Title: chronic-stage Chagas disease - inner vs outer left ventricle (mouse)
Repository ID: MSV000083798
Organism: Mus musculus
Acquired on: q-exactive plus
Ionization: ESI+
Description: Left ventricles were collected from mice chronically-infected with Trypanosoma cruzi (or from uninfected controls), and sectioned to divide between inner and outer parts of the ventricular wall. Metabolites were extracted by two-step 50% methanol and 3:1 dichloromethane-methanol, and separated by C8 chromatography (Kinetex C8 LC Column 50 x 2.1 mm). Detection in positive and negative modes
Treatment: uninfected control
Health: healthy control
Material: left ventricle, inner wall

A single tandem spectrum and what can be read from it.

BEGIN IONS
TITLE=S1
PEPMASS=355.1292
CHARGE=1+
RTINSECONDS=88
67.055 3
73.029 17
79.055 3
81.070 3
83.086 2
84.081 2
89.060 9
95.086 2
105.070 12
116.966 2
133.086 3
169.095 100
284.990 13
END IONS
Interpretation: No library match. Formula candidates: C14H24N2NaO5S+ 0.15. Low-mass fragments fit 105.070 C8H9+, 89.060 C4H9O2+, 73.029 C3H5O2+.
